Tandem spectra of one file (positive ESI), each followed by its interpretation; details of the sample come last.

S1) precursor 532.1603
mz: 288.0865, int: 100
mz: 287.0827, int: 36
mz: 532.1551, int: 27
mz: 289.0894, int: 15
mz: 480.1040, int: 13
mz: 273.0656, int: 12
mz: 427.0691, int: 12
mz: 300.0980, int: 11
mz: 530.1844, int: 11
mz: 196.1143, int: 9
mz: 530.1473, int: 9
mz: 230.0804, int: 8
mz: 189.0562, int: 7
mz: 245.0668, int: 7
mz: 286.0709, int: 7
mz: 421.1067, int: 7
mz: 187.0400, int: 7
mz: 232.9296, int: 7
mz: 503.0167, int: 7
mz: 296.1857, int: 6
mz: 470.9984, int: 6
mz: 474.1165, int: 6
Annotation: Likely formula C29H25NO9 ([M+H]+, ion C29H26NO9+). This scan alone may not settle the call. Confidence 0.75. Observed at 6.4 min.
Possible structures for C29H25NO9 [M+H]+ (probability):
COc1cc(O)c2c(=O)c3ccc(O)c(OC4c5c(ccc6ccc(=O)oc56)OC(C)(C)C4O)c3n(C)c2c1 (33%)
none of these (67%)
Peaks:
m/z 187.0400 C11H7O3+
m/z 245.0668 C10H13O7+
m/z 286.0709 C15H12NO5+
m/z 288.0865 C15H14NO5+
m/z 421.1067 C27H17O5+
m/z 427.0691 C24H13NO7+•
m/z 532.1551 C29H26NO9+ (precursor)

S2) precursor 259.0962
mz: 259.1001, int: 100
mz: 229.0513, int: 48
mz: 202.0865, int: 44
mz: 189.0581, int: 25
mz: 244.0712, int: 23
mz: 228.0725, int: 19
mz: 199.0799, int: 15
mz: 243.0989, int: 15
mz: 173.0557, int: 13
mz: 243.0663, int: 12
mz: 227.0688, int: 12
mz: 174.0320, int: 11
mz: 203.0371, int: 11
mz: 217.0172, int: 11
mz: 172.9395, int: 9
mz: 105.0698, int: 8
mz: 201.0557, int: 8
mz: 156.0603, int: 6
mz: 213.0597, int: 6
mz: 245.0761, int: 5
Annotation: Low-mass fragments fit 105.0698 C8H9+. Observed at 6.4 min.

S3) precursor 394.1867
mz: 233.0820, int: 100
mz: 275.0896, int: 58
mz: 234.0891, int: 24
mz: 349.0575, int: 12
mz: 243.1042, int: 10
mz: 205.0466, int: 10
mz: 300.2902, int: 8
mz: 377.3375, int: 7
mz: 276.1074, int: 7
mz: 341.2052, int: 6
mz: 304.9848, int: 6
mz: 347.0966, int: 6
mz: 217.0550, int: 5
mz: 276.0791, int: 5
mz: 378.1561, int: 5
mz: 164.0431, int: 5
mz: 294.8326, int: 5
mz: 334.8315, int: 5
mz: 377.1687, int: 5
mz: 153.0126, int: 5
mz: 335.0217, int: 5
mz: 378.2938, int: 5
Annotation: Likely formula C20H24O7 ([M+NH4]+, ion C20H28NO7+). This scan alone may not settle the call. Confidence 0.75. Observed at 6.4 min.
Peaks:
m/z 233.0820 C13H13O4+
m/z 234.0891 C13H14O4+•
m/z 243.1042 C18H13N+•
m/z 276.1074 C11H18NO7+
m/z 378.1561 C19H24NO7+

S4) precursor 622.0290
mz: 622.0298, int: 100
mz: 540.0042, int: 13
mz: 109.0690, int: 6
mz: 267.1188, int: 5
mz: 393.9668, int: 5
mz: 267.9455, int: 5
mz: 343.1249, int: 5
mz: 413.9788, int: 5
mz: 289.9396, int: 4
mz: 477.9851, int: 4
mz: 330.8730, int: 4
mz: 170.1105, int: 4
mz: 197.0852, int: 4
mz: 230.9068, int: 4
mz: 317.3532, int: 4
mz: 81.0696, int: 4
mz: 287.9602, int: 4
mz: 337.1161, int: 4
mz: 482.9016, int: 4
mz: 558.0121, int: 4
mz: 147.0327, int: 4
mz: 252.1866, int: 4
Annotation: Precursor loses CH2O2 + H2O to 558.0121. Low-mass fragments fit 81.0696 C6H9+. Observed at 6.4 min.

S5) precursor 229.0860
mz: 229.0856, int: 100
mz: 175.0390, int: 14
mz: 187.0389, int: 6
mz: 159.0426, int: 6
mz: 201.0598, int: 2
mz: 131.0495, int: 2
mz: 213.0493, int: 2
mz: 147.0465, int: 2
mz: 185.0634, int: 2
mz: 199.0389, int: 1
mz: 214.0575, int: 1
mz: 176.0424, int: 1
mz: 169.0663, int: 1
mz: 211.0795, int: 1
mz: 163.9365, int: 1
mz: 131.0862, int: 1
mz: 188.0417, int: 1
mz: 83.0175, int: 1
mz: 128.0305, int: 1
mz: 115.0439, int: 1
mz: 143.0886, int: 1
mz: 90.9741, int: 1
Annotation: Likely formula C14H12O3 ([M+H]+, ion C14H13O3+). This scan alone may not settle the call. Confidence 0.80. Observed at 6.5 min.
Possible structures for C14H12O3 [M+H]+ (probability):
Seselin, CC1(C)C=Cc2c(ccc3ccc(=O)oc23)O1 (8%)
angenomalin, C=C(C)C1Cc2c(ccc3ccc(=O)oc23)O1 (7%)
none of these (85%)
Peaks:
m/z 131.0495 C9H7O+
m/z 131.0862 C10H11+
m/z 175.0390 C10H7O3+
m/z 187.0389 C11H7O3+
m/z 199.0389 C12H7O3+
m/z 229.0856 C14H13O3+ (precursor)

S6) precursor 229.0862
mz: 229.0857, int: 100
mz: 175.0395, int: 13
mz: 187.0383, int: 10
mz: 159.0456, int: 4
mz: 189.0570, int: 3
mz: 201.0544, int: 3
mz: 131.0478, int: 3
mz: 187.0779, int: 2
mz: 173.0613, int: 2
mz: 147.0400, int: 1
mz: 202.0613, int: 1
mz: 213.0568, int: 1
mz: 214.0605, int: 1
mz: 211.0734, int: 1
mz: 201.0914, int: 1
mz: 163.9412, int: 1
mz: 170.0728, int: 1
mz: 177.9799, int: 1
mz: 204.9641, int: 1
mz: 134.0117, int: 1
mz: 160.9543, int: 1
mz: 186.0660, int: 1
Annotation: Likely formula C14H12O3 ([M+H]+, ion C14H13O3+). This scan alone may not settle the call. Confidence 0.91. Observed at 6.5 min.
Possible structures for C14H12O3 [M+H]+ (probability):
Seselin, CC1(C)C=Cc2c(ccc3ccc(=O)oc23)O1 (17%)
Xanthyletin, CC1(C)C=Cc2cc3ccc(=O)oc3cc2O1 (10%)
none of these (73%)
Peaks:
m/z 175.0395 C10H7O3+
m/z 187.0383 C11H7O3+
m/z 201.0544 C12H9O3+
m/z 201.0914 C13H13O2+
m/z 229.0857 C14H13O3+ (precursor)

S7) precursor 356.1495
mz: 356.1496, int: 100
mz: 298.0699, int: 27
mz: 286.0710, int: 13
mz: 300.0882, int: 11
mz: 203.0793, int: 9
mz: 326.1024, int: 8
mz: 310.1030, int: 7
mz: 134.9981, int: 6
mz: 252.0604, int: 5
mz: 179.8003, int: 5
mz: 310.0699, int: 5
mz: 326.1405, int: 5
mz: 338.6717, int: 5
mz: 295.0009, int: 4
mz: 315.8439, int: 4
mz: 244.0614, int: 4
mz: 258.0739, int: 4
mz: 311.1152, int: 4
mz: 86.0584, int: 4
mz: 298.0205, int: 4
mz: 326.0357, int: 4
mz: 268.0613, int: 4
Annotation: Tentative composition C20H22NO5+. Observed at 6.5 min.

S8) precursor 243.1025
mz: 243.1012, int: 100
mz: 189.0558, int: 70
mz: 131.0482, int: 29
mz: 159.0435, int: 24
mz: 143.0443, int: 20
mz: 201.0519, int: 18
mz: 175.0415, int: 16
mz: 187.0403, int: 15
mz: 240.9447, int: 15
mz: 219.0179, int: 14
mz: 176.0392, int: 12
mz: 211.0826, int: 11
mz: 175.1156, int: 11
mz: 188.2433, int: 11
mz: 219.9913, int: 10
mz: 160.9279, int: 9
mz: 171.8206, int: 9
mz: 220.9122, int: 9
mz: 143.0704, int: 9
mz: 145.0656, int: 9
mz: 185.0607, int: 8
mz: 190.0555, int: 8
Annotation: Ion formula C15H15O3+; adduct and structure open. Observed at 6.5 min.

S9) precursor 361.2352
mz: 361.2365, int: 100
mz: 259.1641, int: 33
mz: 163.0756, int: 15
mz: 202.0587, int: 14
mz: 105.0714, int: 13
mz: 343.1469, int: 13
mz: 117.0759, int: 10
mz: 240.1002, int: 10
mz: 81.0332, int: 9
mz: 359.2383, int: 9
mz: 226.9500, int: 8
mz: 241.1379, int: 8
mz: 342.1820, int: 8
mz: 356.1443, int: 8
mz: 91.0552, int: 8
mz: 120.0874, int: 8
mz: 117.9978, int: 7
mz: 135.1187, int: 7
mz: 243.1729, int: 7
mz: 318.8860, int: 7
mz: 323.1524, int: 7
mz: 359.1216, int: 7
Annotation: Tentative composition C20H34NaO4+. This scan alone may not settle the call. Observed at 6.5 min.

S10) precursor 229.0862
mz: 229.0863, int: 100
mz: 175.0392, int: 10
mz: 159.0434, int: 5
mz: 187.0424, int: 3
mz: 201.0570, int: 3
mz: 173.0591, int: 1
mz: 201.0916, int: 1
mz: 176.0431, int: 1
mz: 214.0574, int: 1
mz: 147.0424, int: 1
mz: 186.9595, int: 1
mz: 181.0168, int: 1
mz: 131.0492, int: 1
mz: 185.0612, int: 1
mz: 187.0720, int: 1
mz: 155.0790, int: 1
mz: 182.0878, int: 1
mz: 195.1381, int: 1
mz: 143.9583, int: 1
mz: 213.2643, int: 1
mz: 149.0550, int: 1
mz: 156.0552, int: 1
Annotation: Likely formula C14H12O3 ([M+H]+, ion C14H13O3+). This scan alone may not settle the call. Confidence 0.91. Observed at 6.5 min.
Possible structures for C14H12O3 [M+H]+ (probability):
Seselin, CC1(C)C=Cc2c(ccc3ccc(=O)oc23)O1 (17%)
Xanthyletin, CC1(C)C=Cc2cc3ccc(=O)oc3cc2O1 (10%)
none of these (73%)
Peaks:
m/z 131.0492 C9H7O+
m/z 159.0434 C10H7O2+
m/z 173.0591 C11H9O2+
m/z 175.0392 C10H7O3+
m/z 201.0916 C13H13O2+
m/z 229.0863 C14H13O3+ (precursor)

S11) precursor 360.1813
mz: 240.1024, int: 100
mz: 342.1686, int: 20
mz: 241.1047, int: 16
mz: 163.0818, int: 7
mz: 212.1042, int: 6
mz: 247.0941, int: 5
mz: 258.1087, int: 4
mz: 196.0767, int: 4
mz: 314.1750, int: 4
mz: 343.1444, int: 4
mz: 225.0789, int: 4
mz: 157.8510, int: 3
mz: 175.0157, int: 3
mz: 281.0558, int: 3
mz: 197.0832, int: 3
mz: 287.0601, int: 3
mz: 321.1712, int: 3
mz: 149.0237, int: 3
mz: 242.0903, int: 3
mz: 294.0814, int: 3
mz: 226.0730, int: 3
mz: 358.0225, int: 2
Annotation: Likely formula C20H25NO5 ([M+H]+, ion C20H26NO5+). This scan alone may not settle the call. Confidence 0.71. Observed at 6.6 min.
Peaks:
m/z 196.0767 C13H10NO+
m/z 240.1024 C15H14NO2+
m/z 314.1750 C19H24NO3+

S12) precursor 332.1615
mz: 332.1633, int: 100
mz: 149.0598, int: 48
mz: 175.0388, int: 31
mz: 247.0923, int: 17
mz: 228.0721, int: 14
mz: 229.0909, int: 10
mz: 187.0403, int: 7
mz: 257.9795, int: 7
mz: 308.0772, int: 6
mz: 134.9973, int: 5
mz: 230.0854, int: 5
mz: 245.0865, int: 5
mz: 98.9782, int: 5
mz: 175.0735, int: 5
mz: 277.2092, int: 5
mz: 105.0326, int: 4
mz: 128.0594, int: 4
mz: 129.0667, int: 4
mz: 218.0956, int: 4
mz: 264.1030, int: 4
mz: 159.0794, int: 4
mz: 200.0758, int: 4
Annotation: Tentative composition C20H23NNaO2+. Another ion of the same compound would help confirm this. Confidence 0.75. Observed at 6.6 min.
Peaks:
m/z 149.0598 C9H9O2+
m/z 175.0388 C11H6NNa+•
m/z 175.0735 C9H12NaO2+
m/z 332.1633 C20H23NNaO2+ (precursor)

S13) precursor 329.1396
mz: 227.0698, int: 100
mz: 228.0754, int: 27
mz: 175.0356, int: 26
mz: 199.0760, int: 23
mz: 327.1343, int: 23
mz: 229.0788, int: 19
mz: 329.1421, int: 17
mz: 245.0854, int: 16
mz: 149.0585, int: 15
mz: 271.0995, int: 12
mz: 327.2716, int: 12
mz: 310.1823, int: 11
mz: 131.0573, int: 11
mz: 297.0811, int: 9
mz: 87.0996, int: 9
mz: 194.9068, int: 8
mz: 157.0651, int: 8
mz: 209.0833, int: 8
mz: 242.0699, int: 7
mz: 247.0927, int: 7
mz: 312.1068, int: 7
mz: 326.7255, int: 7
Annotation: Tentative composition C19H21O5+. This scan alone may not settle the call. Observed at 6.6 min.

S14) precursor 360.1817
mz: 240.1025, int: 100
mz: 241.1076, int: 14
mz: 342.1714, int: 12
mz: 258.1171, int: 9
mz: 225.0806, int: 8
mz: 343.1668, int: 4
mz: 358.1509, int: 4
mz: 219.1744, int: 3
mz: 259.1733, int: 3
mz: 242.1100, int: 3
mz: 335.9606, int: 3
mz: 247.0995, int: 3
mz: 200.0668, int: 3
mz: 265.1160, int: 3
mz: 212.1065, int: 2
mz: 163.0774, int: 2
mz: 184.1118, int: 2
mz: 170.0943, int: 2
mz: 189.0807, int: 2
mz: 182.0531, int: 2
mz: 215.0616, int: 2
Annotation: Likely formula C20H25NO5 ([M+H]+, ion C20H26NO5+). Confidence 0.85. Observed at 6.6 min.
Peaks:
m/z 240.1025 C15H14NO2+
m/z 342.1714 C20H24NO4+

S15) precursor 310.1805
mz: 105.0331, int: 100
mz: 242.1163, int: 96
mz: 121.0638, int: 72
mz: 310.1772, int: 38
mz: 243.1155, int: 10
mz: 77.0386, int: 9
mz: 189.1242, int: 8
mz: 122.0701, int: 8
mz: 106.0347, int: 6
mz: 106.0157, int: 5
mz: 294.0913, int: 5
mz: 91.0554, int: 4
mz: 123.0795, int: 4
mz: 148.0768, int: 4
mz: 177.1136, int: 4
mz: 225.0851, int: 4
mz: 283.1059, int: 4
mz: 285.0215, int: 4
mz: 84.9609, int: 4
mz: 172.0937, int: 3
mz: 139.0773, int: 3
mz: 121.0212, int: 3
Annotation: Tentative composition C20H24NO2+. This scan alone may not settle the call. Observed at 6.6 min.

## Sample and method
Sample origin: Citrus sinensis
Acquired on: maXis 4G
Preparation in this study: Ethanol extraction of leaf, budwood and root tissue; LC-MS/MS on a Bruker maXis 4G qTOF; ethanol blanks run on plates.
Material: Roots
Health: Sick
Setting: orchard grove
Strain: Ruby Red scion
Disease rating: 4
Genotype: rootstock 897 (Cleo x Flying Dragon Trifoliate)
Extract: ethanol
Study: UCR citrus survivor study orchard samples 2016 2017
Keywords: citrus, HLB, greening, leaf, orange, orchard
